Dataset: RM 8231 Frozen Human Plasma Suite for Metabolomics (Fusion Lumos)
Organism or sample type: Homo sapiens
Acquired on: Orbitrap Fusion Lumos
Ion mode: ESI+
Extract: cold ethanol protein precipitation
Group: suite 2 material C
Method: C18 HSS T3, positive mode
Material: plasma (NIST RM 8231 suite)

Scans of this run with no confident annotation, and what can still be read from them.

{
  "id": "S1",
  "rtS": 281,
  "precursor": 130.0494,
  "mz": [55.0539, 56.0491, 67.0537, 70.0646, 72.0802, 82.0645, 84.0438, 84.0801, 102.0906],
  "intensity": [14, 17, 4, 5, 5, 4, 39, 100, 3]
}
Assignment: Ion C5H8NO3+, likely [M+H]+ of C5H7NO3; structure open. Much of the strong signal is not assigned to this ion.

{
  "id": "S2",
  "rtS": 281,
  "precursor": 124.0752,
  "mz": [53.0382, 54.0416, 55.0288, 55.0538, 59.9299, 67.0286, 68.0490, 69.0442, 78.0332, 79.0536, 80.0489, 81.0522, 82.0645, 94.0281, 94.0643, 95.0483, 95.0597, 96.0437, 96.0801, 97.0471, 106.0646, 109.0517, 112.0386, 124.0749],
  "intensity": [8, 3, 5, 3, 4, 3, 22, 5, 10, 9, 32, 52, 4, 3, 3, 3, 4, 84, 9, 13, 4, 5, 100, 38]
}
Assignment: Ion C7H10NO+, likely [M+H]+ of C7H9NO; structure open.

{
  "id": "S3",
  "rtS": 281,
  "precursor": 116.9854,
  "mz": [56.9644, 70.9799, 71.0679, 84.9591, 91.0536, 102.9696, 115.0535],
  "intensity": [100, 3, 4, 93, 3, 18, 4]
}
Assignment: Reads as inorganic or metal-containing ion. Estimated probability 0.80.

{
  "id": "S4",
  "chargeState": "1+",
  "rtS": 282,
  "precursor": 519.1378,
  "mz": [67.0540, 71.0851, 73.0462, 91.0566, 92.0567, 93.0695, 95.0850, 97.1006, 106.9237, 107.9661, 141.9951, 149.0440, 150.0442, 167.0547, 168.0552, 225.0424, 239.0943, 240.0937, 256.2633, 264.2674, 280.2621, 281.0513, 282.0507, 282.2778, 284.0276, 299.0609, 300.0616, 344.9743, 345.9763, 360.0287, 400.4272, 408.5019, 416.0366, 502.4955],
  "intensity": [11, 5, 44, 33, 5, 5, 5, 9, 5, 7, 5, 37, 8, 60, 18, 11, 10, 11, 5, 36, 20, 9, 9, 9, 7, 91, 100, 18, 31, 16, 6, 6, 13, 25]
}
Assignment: Reads as siloxane background ion. Estimated probability 0.95.

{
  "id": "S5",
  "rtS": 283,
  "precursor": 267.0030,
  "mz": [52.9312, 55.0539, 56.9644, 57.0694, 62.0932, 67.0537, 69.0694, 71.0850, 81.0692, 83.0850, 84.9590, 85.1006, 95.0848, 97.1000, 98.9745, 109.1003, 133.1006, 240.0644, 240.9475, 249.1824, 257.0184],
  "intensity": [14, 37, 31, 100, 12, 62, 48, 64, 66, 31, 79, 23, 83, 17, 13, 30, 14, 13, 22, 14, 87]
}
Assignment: Small ions: 57.0694 C4H9+, 55.0539 C4H7+.

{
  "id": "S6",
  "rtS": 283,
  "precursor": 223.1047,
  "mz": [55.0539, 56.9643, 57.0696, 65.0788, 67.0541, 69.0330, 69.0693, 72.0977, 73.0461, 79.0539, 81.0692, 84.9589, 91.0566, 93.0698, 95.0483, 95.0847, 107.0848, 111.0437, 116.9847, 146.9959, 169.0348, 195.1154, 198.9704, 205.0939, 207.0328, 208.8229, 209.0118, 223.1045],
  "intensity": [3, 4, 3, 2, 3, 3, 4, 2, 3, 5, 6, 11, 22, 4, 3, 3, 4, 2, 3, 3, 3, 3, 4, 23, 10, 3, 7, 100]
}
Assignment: Mass differences fit H2O to 205.0939. Small ions: 111.0437 C6H7O2+, 95.0847 C7H11+, 95.0483 C6H7O+, 93.0698 C7H9+, 81.0692 C6H9+, 79.0539 C6H7+, 69.0693 C5H9+, 69.0330 C4H5O+, 67.0541 C5H7+, 57.0696 C4H9+, 55.0539 C4H7+.

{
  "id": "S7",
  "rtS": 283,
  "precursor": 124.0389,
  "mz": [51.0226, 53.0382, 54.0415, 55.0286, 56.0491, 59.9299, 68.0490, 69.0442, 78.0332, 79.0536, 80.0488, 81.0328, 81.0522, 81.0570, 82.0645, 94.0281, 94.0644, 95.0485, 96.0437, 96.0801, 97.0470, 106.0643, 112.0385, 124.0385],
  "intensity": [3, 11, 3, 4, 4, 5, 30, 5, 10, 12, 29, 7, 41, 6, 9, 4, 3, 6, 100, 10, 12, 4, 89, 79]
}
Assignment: Ion C6H6NO2+, likely [M+H]+ of C6H5NO2; structure open. Estimated probability 0.81.
Peak formulas, by exact mass: 124.0385 = C6H6NO2+ (precursor); 96.0437 = C5H6NO+ (CO lost); 94.0281 = C5H4NO+ (CH2O lost); 81.0328 = C5H5O+ (HNCO lost); 80.0488 = C5H6N+ (CO2 lost); 78.0332 = C5H4N+ (CH2O2 lost); 68.0490 = C4H6N+ (C2O2 lost); 53.0382 = C4H5+ (C2HNO2 lost)

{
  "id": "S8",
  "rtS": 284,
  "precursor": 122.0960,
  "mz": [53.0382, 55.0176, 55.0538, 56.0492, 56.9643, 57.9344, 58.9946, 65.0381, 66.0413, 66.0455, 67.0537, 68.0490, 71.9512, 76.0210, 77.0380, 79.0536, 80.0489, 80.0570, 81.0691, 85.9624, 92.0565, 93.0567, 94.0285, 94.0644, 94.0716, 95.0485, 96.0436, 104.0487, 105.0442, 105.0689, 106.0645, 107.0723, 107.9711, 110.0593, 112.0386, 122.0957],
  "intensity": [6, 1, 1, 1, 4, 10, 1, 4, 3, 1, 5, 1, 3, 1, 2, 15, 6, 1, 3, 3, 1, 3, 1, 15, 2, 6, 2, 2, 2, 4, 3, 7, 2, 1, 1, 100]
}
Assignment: Ion C8H12N+, likely [M+H]+ of C8H11N; structure open. Estimated probability 0.72.
Peak formulas, by exact mass: 122.0957 = C8H12N+ (precursor); 107.0723 = C7H9N+•; 106.0645 = C7H8N+ (CH4 lost); 105.0689 = C8H9+ (NH3 lost); 94.0644 = C6H8N+ (C2H4 lost); 93.0567 = C6H7N+•; 81.0691 = C6H9+ (C2H3N lost); 80.0489 = C5H6N+ (C3H6 lost); 79.0536 = C6H7+ (C2H5N lost); 77.0380 = C6H5+ (C2H7N lost); 68.0490 = C4H6N+ (C4H6 lost); 67.0537 = C5H7+ (C3H5N lost); 65.0381 = C5H5+ (C3H7N lost); 56.0492 = C3H6N+ (C5H6 lost); 55.0538 = C4H7+ (C4H5N lost); 53.0382 = C4H5+ (C4H7N lost)
Structure candidates for C8H11N [M+H]+, most likely first: 2,4,6-Trimethylpyridine, Cc1cc(C)nc(C)c1 (0.17); something else (0.83)

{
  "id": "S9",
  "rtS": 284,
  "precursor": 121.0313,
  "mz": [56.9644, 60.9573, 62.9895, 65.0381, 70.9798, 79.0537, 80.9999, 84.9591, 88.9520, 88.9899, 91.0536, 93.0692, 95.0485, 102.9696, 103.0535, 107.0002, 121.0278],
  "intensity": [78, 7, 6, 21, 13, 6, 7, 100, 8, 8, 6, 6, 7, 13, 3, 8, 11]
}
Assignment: No confident match or formula.

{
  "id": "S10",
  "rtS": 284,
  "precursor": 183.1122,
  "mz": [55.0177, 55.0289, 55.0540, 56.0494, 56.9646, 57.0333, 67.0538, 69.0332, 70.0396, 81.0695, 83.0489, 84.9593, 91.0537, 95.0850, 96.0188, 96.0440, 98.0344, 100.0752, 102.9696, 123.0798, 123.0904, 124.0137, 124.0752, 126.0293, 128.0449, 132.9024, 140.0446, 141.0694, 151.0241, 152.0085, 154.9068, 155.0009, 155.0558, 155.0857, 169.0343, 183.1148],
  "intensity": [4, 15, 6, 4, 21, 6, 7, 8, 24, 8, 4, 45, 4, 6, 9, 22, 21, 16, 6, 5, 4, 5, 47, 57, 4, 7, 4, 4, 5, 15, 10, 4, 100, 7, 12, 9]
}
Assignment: Tentative composition C9H15N2O2+. Another ion of the same compound would help confirm this. Much of the strong signal is not assigned to this ion.

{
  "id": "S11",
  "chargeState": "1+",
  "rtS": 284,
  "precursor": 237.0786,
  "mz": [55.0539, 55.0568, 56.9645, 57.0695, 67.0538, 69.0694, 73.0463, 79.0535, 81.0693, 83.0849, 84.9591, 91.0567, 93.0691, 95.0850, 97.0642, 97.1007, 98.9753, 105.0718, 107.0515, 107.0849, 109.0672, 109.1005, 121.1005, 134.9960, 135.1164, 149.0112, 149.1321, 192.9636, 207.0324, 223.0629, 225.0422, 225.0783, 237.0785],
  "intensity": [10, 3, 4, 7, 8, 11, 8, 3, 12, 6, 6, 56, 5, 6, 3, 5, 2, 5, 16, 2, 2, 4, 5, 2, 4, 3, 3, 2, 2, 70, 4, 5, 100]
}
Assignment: Reads as siloxane background ion. Estimated probability 0.95.

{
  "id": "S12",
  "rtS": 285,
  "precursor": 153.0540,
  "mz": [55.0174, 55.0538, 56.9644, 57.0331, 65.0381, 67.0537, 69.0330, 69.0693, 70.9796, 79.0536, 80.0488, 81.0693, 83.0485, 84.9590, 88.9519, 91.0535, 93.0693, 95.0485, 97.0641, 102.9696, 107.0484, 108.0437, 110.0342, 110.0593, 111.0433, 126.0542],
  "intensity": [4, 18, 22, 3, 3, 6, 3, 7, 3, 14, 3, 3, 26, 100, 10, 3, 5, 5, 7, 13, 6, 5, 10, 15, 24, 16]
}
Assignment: Tentative composition C8H9O3+. Much of the strong signal is not assigned to this ion.

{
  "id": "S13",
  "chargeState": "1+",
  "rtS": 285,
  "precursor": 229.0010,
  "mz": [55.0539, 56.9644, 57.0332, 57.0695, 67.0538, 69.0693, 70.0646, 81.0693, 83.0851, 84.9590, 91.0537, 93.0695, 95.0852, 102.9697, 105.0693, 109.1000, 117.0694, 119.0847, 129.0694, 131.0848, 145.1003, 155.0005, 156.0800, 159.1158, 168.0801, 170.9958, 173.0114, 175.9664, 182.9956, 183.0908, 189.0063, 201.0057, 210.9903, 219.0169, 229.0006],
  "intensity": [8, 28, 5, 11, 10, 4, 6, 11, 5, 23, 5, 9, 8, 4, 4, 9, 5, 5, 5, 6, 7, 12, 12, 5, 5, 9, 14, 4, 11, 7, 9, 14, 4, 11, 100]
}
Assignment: Mass differences fit H2O to 210.9903, CO to 201.0057, CH2O2 to 182.9956, C2H2O3 to 155.0005. Small ions: 57.0332 C3H5O+.

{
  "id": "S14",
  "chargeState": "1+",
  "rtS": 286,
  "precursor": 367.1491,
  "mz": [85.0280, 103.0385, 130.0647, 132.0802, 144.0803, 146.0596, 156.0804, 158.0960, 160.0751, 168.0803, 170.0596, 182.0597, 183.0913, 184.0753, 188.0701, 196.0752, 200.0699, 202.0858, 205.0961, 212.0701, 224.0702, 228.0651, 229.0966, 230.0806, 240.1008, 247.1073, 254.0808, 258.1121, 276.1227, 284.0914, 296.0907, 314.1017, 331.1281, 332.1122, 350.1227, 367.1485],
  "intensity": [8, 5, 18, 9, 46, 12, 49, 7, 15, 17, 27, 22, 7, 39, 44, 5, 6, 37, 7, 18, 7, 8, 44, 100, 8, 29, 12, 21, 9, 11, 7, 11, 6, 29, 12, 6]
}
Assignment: Small ions: 144.0803 C10H10N+, 132.0802 C9H10N+, 130.0647 C9H8N+, 85.0280 C4H5O2+.

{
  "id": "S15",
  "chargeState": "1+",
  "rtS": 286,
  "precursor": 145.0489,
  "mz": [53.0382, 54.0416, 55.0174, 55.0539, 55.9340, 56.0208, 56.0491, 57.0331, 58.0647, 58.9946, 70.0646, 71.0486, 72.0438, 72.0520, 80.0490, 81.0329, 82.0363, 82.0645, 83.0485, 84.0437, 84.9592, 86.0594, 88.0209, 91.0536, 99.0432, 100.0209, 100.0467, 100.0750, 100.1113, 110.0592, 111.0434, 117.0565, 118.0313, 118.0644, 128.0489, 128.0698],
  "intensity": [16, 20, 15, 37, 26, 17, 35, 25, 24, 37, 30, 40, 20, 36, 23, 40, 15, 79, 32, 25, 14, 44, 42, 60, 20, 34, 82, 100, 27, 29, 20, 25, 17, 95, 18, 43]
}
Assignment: Mass differences fit CH2O2 to 99.0432, CH2O2 + H2O to 81.0329, C2H2O3 to 71.0486. Small ions: 111.0434 C6H7O2+, 110.0592 C6H8NO+, 99.0432 C5H7O2+, 91.0536 C7H7+, 84.0437 C4H6NO+, 83.0485 C5H7O+, 82.0645 C5H8N+, 81.0329 C5H5O+, 80.0490 C5H6N+, 72.0438 C3H6NO+, 71.0486 C4H7O+, 57.0331 C3H5O+, 55.0539 C4H7+, 55.0174 C3H3O+, 53.0382 C4H5+.

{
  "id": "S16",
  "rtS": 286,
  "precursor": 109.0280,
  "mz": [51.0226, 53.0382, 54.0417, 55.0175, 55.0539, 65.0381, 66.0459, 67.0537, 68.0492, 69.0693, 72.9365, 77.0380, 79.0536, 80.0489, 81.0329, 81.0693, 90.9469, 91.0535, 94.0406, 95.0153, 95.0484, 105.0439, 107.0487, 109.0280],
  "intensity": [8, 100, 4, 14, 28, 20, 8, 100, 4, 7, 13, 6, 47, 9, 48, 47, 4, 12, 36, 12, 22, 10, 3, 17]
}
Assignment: Tentative composition C6H5O2+. Much of the strong signal is not assigned to this ion.
